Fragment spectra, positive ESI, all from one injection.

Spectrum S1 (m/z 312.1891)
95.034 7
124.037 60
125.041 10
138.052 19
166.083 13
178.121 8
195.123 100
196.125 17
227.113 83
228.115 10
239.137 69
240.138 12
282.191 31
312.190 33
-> Ion C13H27N3NaO4+, likely [M+Na]+ of C13H27N3O4; structure open. This ion alone may not settle the call. Confidence 0.82. RT = 7.0 min.
Fragment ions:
  95.034: C2H7O4+
  124.037: C4H7NNaO2+
  138.052: C5H9NNaO2+
  166.083: C7H13NNaO2+
  178.121: C9H17NNaO+
  239.137: C10H20N2NaO3+ loss of C3H7NO
  312.190: precursor

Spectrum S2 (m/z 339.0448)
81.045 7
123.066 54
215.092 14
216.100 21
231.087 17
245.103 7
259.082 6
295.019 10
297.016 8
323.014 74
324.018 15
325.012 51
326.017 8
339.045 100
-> [M+H]+ of C13H15BrN4O2, probably Brodimoprim, COc1cc(Cc2cnc(N)nc2N)cc(OC)c1Br. Class: Phenol ethers. Confidence 0.78. RT = 5.3 min.
Candidates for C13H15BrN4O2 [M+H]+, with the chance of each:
  Brodimoprim, COc1cc(Cc2cnc(N)nc2N)cc(OC)c1Br, p=78%
  COc1cc(Cc2cnc(N)nc2N)cc(Br)c1OC, p=12%
  something else, p=10%
Fragment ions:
  81.045: C4H5N2+
  123.066: C5H7N4+ (*Cc1cnc(N)nc1N)
  215.092: C11H11N4O+
  216.100: C11H12N4O+•
  231.087: C11H11N4O2+
  245.103: C12H13N4O2+ loss of CH3Br
  295.019: C11H12BrN4O+ loss of C2H4O
  323.014: C12H12BrN4O2+ loss of CH4
  339.045: precursor

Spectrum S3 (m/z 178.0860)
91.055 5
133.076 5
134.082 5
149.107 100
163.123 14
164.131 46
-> Best ion formula, uncertain: C10H12NO2+. Some main peaks are unassigned, so the spectrum may be mixed. RT = 5.8 min

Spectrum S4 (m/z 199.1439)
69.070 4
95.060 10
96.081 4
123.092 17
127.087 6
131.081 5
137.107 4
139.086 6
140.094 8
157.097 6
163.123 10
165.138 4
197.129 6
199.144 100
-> Best ion formula, uncertain: C10H19N2O2+. Confidence 0.76. RT = 3.2 min.
Fragment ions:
  69.070: C5H9+
  95.060: C5H7N2+
  96.081: C6H10N+
  123.092: C7H11N2+ loss of C3H8O2
  127.087: C6H11N2O+ loss of C4H8O
  131.081: C5H11N2O2+ loss of C5H8
  137.107: C8H13N2+ loss of C2H6O2
  139.086: C7H11N2O+ loss of C3H8O
  157.097: C7H13N2O2+ loss of C3H6
  163.123: C10H15N2+ loss of 2 H2O
  199.144: precursor

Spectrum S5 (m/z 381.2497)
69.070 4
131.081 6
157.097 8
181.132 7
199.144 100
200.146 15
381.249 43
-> Best ion formula, uncertain: C19H33N4O4+. Confidence 0.66. RT = 6.1 min.
Fragment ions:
  131.081: C5H11N2O2+
  157.097: C7H13N2O2+
  181.132: C10H17N2O+
  199.144: C10H19N2O2+
  381.249: precursor

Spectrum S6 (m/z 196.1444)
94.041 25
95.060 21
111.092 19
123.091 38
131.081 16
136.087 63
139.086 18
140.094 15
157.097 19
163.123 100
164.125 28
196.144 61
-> The ion is C10H18N3O+. Confidence 0.92. RT = 2.6 min.
Fragment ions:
  94.041: C4H4N3+
  95.060: C5H7N2+
  111.092: C6H11N2+ loss of C4H7NO
  123.091: C7H11N2+ loss of C3H7NO
  136.087: C7H10N3+ loss of C3H8O
  139.086: C7H11N2O+ loss of C3H7N
  196.144: precursor

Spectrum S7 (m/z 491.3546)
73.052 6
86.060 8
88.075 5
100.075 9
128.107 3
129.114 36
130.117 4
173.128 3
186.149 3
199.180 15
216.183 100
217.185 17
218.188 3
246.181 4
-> Ion C22H47N6O6+, likely [2M+H]+ of C11H23N3O3; structure open. This ion alone may not settle the call. Confidence 0.83. RT = 6.7 min.
Fragment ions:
  86.060: C4H8NO+
  88.075: C4H10NO+
  100.075: C5H10NO+
  199.180: C11H23N2O+
  246.181: C11H24N3O3+

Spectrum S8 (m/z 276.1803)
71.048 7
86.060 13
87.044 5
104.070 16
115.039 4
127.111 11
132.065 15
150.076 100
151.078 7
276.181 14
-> Best ion formula, uncertain: C13H26NO5+. Confidence 0.82. RT = 7.1 min.
Fragment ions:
  71.048: C4H7O+
  86.060: C4H8NO+
  87.044: C4H7O2+
  104.070: C4H10NO2+
  127.111: C8H15O+
  132.065: C5H10NO3+
  150.076: C5H12NO4+
  276.181: precursor

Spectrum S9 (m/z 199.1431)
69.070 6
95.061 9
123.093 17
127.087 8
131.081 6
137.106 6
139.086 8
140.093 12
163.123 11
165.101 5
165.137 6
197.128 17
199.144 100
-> Ion C10H19N2O2+, likely [M+H]+ of C10H18N2O2; structure open. Confidence 0.85. RT = 4.0 min.
Candidates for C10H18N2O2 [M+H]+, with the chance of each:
  Cc1c(C(C)C)n(O)c(C(C)C)[n+]1[O-], p=7%
  CC1CC(=NO)C(C(C)C)CC1=NO, p=4%
  something else, p=89%
Fragment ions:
  69.070: C5H9+
  95.061: C5H7N2+
  123.093: C7H11N2+ loss of C3H8O2
  127.087: C6H11N2O+ loss of C4H8O
  131.081: C5H11N2O2+ loss of C5H8
  137.106: C8H13N2+ loss of C2H6O2
  139.086: C7H11N2O+ loss of C3H8O
  163.123: C10H15N2+ loss of 2 H2O
  199.144: precursor

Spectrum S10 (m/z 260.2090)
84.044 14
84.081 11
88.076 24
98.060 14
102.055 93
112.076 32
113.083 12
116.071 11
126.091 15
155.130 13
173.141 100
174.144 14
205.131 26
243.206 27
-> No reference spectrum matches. Formula: undetermined. Small ions: 84.081 C5H10N+. RT = 7.1 min

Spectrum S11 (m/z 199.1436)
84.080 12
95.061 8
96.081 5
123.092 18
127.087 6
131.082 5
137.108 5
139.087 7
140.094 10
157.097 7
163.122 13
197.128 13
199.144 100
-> Ion C10H19N2O2+, likely [M+H]+ of C10H18N2O2; structure open. Confidence 0.85. RT = 7.4 min.
Candidates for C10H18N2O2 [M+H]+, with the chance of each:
  Cc1c(C(C)C)n(O)c(C(C)C)[n+]1[O-], p=7%
  CC1CC(=NO)C(C(C)C)CC1=NO, p=4%
  something else, p=89%
Fragment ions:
  84.080: C5H10N+
  95.061: C5H7N2+
  96.081: C6H10N+
  123.092: C7H11N2+ loss of C3H8O2
  127.087: C6H11N2O+ loss of C4H8O
  131.082: C5H11N2O2+ loss of C5H8
  137.108: C8H13N2+ loss of C2H6O2
  139.087: C7H11N2O+ loss of C3H8O
  157.097: C7H13N2O2+ loss of C3H6
  163.122: C10H15N2+ loss of 2 H2O
  199.144: precursor

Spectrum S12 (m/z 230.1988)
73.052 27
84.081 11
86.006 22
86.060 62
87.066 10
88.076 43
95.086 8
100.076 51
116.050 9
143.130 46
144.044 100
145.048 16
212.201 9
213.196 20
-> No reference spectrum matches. Formula: undetermined. RT = 8.1 min

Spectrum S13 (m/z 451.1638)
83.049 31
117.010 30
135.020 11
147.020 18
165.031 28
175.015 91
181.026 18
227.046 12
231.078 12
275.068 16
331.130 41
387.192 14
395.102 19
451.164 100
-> Best ion formula, uncertain: C19H33O8P2+. Confidence 0.61. RT = 8.6 min.
Fragment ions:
  83.049: C5H7O+
  135.020: C4H8O3P+
  147.020: C5H8O3P+
  165.031: C5H10O4P+
  175.015: C6H8O4P+
  181.026: C5H10O5P+
  227.046: C10H12O4P+
  231.078: C10H16O4P+
  395.102: C15H25O8P2+ loss of C4H8
  451.164: precursor

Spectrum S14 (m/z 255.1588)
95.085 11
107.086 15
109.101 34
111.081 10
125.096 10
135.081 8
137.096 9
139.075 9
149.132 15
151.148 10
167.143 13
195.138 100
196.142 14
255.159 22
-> Ion C14H23O4+, likely [M+H]+ of C14H22O4; structure open. Confidence 0.89. RT = 8.3 min.
Fragment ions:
  95.085: C7H11+
  107.086: C8H11+
  109.101: C8H13+
  111.081: C7H11O+
  125.096: C8H13O+
  135.081: C9H11O+
  137.096: C9H13O+
  139.075: C8H11O2+
  149.132: C11H17+
  151.148: C11H19+
  167.143: C11H19O+ loss of C3H4O3
  195.138: C12H19O2+ loss of C2H4O2
  255.159: precursor

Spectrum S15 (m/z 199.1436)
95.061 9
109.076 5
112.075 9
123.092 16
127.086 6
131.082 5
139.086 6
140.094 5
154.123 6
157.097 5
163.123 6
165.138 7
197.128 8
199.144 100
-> Ion C10H19N2O2+, likely [M+H]+ of C10H18N2O2; structure open. Confidence 0.73. RT = 5.8 min.
Fragment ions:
  95.061: C5H7N2+
  109.076: C6H9N2+ loss of C4H10O2
  112.075: C6H10NO+ loss of C4H9NO
  123.092: C7H11N2+ loss of C3H8O2
  127.086: C6H11N2O+ loss of C4H8O
  131.082: C5H11N2O2+ loss of C5H8
  139.086: C7H11N2O+ loss of C3H8O
  154.123: C9H16NO+ loss of CH3NO
  157.097: C7H13N2O2+ loss of C3H6
  163.123: C10H15N2+ loss of 2 H2O
  199.144: precursor

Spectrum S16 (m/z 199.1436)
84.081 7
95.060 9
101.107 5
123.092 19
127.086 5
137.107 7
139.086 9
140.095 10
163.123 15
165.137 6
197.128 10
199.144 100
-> Ion C10H19N2O2+, likely [M+H]+ of C10H18N2O2; structure open. Confidence 0.84. RT = 7.9 min.
Candidates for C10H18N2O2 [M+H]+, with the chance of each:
  Cc1c(C(C)C)n(O)c(C(C)C)[n+]1[O-], p=7%
  CC1CC(=NO)C(C(C)C)CC1=NO, p=4%
  something else, p=89%
Fragment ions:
  84.081: C5H10N+
  95.060: C5H7N2+
  101.107: C5H13N2+ loss of C5H6O2
  123.092: C7H11N2+ loss of C3H8O2
  127.086: C6H11N2O+ loss of C4H8O
  137.107: C8H13N2+ loss of C2H6O2
  139.086: C7H11N2O+ loss of C3H8O
  163.123: C10H15N2+ loss of 2 H2O
  199.144: precursor

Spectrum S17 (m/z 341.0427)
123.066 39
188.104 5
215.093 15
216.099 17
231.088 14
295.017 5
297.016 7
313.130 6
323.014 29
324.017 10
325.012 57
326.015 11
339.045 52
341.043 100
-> Best ion formula, uncertain: C13H16BrN4O2+. The selected precursor is its M+2 isotope peak. Confidence 0.61. RT = 5.3 min

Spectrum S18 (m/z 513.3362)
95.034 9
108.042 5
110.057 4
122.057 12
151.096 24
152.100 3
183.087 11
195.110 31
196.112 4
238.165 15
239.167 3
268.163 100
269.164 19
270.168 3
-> Ion C22H46N6NaO6+, likely [2M+Na]+ of C11H23N3O3; structure open. This ion alone may not settle the call. Confidence 0.88. RT = 6.8 min.
Fragment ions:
  95.034: C2H7O4+
  108.042: C4H7NNaO+
  110.057: C4H9NNaO+
  122.057: C5H9NNaO+
  195.110: C8H16N2NaO2+

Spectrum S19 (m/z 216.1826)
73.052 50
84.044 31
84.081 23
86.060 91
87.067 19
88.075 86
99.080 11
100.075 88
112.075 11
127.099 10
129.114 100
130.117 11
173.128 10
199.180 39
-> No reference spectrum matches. Formula: undetermined. RT = 6.6 min

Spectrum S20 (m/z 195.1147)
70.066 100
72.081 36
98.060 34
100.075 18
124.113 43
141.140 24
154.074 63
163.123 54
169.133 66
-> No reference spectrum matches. Formula: undetermined. Small ions: 124.113 C8H14N+, 72.081 C4H10N+, 70.066 C4H8N+. Often a marker: 70.066 (proline immonium); isomers are possible. RT = 1.6 min

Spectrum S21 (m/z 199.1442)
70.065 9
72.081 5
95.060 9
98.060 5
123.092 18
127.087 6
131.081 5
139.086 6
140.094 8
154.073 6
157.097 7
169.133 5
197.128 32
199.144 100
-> Best ion formula, uncertain: C10H19N2O2+. Confidence 0.69. RT = 1.7 min.
Fragment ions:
  70.065: C4H8N+
  72.081: C4H10N+
  95.060: C5H7N2+
  98.060: C5H8NO+
  123.092: C7H11N2+ loss of C3H8O2
  127.087: C6H11N2O+ loss of C4H8O
  131.081: C5H11N2O2+ loss of C5H8
  139.086: C7H11N2O+ loss of C3H8O
  157.097: C7H13N2O2+ loss of C3H6
  169.133: C9H17N2O+ loss of CH2O
  199.144: precursor

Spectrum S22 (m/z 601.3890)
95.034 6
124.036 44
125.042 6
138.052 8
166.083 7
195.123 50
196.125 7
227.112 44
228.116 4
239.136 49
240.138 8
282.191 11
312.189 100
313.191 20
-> Best ion formula, uncertain: C26H54N6NaO8+. Confidence 0.71. RT = 7.0 min.
Fragment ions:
  124.036: C4H7NNaO2+
  138.052: C5H9NNaO2+
  166.083: C7H13NNaO2+

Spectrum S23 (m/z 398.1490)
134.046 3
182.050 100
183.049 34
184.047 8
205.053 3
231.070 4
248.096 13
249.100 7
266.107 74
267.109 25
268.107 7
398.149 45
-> [M+H]+ of C16H23N5O5S; best candidate, uncertain: 2-Methylthioribosyl-trans-zeatin, CSc1nc(NCC=C(C)CO)c2ncn(C3OC(CO)C(O)C3O)c2n1. Confidence 0.67. RT = 5.5 min.
Candidates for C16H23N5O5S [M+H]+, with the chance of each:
  2-Methylthioribosyl-trans-zeatin, CSc1nc(NCC=C(C)CO)c2ncn(C3OC(CO)C(O)C3O)c2n1, p=67%
  something else, p=33%
Fragment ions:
  182.050: C6H8N5S+
  184.047: C5H6N5O3+
  231.070: C11H11N4S+
  249.100: C8H17N4O3S+
  266.107: C11H16N5OS+
  398.149: precursor

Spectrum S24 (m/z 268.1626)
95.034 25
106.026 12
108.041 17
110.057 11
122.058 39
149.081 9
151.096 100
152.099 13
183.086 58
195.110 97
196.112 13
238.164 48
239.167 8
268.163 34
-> Ion C11H23N3NaO3+, likely [M+Na]+ of C11H23N3O3; structure open. This ion alone may not settle the call. Confidence 0.80. RT = 6.6 min.
Fragment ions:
  108.041: C4H7NNaO+
  110.057: C4H9NNaO+
  122.058: C5H9NNaO+
  195.110: C8H16N2NaO2+ loss of C3H7NO
  268.163: precursor

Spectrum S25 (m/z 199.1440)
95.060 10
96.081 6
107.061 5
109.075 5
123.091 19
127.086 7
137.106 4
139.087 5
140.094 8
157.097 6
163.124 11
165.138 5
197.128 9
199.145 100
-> Ion C10H19N2O2+, likely [M+H]+ of C10H18N2O2; structure open. Confidence 0.84. RT = 8.7 min.
Candidates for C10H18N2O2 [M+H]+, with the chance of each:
  Cc1c(C(C)C)n(O)c(C(C)C)[n+]1[O-], p=7%
  CC1CC(=NO)C(C(C)C)CC1=NO, p=4%
  something else, p=89%
Fragment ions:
  95.060: C5H7N2+
  96.081: C6H10N+
  107.061: C6H7N2+ loss of C4H12O2
  123.091: C7H11N2+ loss of C3H8O2
  127.086: C6H11N2O+ loss of C4H8O
  137.106: C8H13N2+ loss of C2H6O2
  139.087: C7H11N2O+ loss of C3H8O
  157.097: C7H13N2O2+ loss of C3H6
  199.145: precursor

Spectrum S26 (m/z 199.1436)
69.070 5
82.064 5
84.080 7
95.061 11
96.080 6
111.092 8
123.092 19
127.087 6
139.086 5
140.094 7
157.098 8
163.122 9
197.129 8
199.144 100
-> Best ion formula, uncertain: C10H19N2O2+. Confidence 0.76. RT = 4.8 min.
Fragment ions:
  69.070: C5H9+
  82.064: C5H8N+
  84.080: C5H10N+
  95.061: C5H7N2+
  96.080: C6H10N+
  111.092: C6H11N2+ loss of C4H8O2
  123.092: C7H11N2+ loss of C3H8O2
  127.087: C6H11N2O+ loss of C4H8O
  139.086: C7H11N2O+ loss of C3H8O
  157.098: C7H13N2O2+ loss of C3H6
  163.122: C10H15N2+ loss of 2 H2O
  199.144: precursor

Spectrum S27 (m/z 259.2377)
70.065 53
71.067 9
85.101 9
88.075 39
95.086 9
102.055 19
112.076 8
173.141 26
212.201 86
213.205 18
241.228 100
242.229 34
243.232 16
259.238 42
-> Ion C14H31N2O2+, likely [M+H]+ of C14H30N2O2; structure open. Confidence 0.86. RT = 7.3 min.
Fragment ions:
  70.065: C4H8N+
  85.101: C6H13+
  88.075: C4H10NO+
  95.086: C7H11+
  102.055: C4H8NO2+
  112.076: C6H10NO+
  212.201: C13H26NO+ loss of CH5NO
  241.228: C14H29N2O+ loss of H2O
  259.238: precursor

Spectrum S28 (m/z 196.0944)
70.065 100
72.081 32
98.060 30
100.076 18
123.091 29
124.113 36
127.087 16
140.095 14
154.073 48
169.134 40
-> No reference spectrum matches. Formula: undetermined. Small ions: 124.113 C8H14N+, 123.091 C7H11N2+, 100.076 C5H10NO+, 72.081 C4H10N+, 70.065 C4H8N+. Often a marker: 70.065 (proline immonium); isomers are possible. RT = 1.2 min

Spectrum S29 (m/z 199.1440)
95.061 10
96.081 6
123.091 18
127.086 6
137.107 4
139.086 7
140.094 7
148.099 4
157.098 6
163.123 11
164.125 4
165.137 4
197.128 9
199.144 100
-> Best ion formula, uncertain: C10H19N2O2+. Confidence 0.76. RT = 2.5 min.
Fragment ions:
  95.061: C5H7N2+
  96.081: C6H10N+
  123.091: C7H11N2+ loss of C3H8O2
  127.086: C6H11N2O+ loss of C4H8O
  137.107: C8H13N2+ loss of C2H6O2
  139.086: C7H11N2O+ loss of C3H8O
  148.099: C9H12N2+•
  157.098: C7H13N2O2+ loss of C3H6
  163.123: C10H15N2+ loss of 2 H2O
  199.144: precursor

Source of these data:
Organism or sample type: Burkholderia cenocepacia
MS platform: impact II
Strain: K56-2
Method: positive mode, impact II
Genotype: wild type
Medium: M9 minimal medium
Extract: ethyl acetate
Data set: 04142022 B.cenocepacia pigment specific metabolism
